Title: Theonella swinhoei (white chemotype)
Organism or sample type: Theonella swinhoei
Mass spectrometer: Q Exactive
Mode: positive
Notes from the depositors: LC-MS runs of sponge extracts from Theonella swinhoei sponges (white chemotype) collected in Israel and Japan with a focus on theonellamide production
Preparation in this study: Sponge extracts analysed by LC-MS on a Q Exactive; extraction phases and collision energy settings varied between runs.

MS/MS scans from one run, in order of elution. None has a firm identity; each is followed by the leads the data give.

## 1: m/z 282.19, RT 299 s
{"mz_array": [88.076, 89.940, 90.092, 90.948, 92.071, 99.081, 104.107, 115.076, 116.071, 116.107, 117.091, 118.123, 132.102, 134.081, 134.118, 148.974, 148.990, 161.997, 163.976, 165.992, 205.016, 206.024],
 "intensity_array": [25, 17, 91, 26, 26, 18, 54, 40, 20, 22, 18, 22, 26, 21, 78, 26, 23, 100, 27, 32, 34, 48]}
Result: Fragments with one fitting formula: 134.118 C6H16NO2+, 104.107 C5H14NO+, 90.092 C4H12NO+. No formula scored well. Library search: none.

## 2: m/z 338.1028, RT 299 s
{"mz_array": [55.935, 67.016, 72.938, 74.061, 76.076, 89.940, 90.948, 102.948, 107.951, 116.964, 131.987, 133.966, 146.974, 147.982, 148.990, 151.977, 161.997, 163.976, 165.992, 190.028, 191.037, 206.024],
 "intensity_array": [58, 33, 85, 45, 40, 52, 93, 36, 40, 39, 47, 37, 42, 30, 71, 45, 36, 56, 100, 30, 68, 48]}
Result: Probably not a sample metabolite as such: iron adduct ion, FeC10H24N3O6+.

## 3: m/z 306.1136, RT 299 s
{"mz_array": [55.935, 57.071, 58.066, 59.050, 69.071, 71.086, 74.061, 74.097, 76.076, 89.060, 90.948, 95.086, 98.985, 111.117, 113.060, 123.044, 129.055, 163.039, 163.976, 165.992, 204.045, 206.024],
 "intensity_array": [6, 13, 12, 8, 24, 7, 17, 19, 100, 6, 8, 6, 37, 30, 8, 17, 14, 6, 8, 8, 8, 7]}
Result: Fragments with one fitting formula: 111.117 C8H15+, 76.076 C3H10NO+, 69.071 C5H9+. No formula scored well. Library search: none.

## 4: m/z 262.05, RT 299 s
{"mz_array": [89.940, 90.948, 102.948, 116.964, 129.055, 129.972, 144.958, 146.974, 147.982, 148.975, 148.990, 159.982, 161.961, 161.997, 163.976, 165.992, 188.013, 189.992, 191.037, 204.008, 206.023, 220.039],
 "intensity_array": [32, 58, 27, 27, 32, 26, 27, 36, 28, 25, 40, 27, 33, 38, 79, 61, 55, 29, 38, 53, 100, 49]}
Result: Fragments with one fitting formula: 129.055 C6H9O3+. No formula scored well. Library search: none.

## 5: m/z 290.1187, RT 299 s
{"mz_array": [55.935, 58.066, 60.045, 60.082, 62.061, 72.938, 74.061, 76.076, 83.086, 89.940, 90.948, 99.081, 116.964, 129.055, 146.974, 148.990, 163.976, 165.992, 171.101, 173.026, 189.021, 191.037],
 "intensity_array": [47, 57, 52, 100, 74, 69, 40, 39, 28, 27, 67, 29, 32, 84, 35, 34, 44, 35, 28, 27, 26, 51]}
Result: Probably not a sample metabolite as such: iron adduct ion, FeC13H25NONa+.

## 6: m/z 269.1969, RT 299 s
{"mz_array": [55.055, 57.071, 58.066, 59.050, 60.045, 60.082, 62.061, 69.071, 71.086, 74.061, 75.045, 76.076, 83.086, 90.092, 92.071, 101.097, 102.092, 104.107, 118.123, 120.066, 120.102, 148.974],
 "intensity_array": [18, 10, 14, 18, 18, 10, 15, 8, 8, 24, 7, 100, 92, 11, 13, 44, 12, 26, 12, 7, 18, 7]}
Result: Fragments with one fitting formula: 104.107 C5H14NO+, 76.076 C3H10NO+, 74.061 C3H8NO+. No formula scored well. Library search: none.

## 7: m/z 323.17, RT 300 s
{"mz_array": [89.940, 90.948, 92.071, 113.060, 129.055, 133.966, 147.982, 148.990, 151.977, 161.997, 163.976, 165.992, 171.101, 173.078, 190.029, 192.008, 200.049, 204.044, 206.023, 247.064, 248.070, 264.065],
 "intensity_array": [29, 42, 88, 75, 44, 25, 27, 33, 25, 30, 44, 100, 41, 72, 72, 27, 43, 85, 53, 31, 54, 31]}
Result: Fragments with one fitting formula: 129.055 C6H9O3+, 113.060 C6H9O2+, 92.071 C3H10NO2+. No formula scored well. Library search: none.

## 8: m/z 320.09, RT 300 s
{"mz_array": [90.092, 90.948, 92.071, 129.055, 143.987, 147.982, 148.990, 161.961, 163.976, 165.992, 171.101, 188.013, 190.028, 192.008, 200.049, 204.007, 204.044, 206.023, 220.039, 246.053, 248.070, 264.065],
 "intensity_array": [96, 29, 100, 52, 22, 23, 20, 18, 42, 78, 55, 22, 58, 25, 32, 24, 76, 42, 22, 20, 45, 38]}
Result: Fragments with one fitting formula: 129.055 C6H9O3+, 92.071 C3H10NO2+, 90.092 C4H12NO+. No formula scored well. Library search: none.

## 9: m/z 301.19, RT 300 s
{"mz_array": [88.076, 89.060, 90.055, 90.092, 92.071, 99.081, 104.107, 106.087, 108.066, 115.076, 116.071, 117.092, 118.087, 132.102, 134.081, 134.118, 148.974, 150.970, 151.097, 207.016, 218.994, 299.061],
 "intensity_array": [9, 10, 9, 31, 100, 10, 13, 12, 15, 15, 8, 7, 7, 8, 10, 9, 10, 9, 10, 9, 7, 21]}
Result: Fragments with one fitting formula: 115.076 C6H11O2+, 92.071 C3H10NO2+, 90.092 C4H12NO+. No formula scored well. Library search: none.

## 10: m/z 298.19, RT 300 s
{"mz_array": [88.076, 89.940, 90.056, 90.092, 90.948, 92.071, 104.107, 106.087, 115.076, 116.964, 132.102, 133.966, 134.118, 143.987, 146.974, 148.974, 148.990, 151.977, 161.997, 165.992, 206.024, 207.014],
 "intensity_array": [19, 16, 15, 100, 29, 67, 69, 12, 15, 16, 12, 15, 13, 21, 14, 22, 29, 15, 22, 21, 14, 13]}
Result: Fragments with one fitting formula: 104.107 C5H14NO+, 92.071 C3H10NO2+, 90.092 C4H12NO+. No formula scored well. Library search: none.

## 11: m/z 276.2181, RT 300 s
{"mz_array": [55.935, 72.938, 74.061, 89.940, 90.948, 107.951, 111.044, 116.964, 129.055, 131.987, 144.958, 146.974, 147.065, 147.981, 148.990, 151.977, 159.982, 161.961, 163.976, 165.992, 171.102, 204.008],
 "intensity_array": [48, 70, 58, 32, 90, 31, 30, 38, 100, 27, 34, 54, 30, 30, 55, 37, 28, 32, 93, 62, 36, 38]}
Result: Fragments with one fitting formula: 74.061 C3H8NO+. No formula scored well. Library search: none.

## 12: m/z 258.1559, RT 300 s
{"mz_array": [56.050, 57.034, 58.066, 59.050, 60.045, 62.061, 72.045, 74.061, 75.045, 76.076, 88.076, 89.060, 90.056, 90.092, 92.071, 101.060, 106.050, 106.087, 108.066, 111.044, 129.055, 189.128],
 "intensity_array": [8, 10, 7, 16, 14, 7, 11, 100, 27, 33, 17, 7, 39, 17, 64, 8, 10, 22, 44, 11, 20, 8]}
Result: Fragments with one fitting formula: 108.066 C3H10NO3+, 92.071 C3H10NO2+, 76.076 C3H10NO+. No formula scored well. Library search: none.

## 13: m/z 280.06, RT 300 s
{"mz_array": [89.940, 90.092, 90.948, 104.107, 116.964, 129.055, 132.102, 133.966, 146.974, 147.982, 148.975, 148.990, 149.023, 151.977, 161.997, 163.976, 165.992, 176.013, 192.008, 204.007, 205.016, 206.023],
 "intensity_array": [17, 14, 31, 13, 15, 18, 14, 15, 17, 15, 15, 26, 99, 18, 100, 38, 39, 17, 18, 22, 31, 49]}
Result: Fragments with one fitting formula: 129.055 C6H9O3+, 104.107 C5H14NO+, 90.092 C4H12NO+. No formula scored well. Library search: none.

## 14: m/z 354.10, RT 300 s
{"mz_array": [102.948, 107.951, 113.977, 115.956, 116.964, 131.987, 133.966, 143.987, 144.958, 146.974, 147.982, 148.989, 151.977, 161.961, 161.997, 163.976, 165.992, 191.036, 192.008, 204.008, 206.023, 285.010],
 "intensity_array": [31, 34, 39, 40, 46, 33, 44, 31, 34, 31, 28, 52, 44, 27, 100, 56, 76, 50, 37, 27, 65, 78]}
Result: Probably not a sample metabolite as such: iron adduct ion, FeC15H24NO5+.

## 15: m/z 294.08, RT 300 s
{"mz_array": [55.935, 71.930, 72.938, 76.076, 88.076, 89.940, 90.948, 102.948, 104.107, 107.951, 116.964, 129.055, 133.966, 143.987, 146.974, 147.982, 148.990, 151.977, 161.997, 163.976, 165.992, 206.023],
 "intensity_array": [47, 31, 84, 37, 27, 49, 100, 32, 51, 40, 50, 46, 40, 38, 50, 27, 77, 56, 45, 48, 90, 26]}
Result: Fragments with one fitting formula: 129.055 C6H9O3+, 88.076 C4H10NO+, 76.076 C3H10NO+. No formula scored well. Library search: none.

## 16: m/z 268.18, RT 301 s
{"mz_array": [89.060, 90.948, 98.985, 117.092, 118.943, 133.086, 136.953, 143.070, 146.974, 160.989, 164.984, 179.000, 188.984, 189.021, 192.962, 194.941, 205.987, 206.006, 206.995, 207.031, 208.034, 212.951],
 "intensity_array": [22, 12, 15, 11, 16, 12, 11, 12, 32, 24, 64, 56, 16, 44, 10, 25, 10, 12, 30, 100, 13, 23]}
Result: Fragments with one fitting formula: 117.092 C6H13O2+, 89.060 C4H9O2+. No formula scored well. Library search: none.

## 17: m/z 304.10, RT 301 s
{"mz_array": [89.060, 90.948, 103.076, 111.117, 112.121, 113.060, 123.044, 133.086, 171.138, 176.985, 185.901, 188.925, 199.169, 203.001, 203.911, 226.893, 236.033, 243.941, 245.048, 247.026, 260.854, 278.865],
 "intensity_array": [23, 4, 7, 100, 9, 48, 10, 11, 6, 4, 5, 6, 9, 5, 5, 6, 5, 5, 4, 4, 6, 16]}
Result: Fragments with one fitting formula: 123.044 C7H7O2+, 113.060 C6H9O2+, 89.060 C4H9O2+. No formula scored well. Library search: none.

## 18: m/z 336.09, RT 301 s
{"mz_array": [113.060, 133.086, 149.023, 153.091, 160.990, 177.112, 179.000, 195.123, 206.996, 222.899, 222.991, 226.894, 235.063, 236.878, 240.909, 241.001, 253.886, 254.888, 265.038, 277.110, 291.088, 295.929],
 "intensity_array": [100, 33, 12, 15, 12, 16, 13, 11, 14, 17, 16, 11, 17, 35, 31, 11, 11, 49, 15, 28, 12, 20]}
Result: Fragments with one fitting formula: 133.086 C6H13O3+, 113.060 C6H9O2+. No formula scored well. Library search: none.

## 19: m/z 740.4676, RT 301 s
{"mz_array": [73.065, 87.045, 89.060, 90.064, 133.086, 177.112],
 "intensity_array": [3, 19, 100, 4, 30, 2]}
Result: Fragments with one fitting formula: 89.060 C4H9O2+, 87.045 C4H7O2+. No formula scored well. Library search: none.

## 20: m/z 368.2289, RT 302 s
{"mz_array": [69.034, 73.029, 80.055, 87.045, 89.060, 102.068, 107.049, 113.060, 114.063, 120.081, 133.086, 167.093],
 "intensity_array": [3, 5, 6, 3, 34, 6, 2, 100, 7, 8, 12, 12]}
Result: Fragments with one fitting formula: 120.081 C8H10N+, 113.060 C6H9O2+, 89.060 C4H9O2+. No formula scored well. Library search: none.

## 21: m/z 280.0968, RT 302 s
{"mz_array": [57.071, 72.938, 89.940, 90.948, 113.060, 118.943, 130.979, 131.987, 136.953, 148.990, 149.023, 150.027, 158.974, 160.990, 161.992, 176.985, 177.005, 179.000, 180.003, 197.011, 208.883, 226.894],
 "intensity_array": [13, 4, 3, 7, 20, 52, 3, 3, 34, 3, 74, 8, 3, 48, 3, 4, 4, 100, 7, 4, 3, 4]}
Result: Fragments with one fitting formula: 113.060 C6H9O2+, 57.071 C4H9+. No formula scored well. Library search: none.

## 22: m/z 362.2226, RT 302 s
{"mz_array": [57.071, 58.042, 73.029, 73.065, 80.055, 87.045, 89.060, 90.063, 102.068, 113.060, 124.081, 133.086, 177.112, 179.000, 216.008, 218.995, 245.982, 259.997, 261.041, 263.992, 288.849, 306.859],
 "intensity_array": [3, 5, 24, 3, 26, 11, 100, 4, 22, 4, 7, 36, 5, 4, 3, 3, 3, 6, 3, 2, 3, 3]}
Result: Fragments with one fitting formula: 89.060 C4H9O2+, 87.045 C4H7O2+, 73.029 C3H5O2+. No formula scored well. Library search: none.
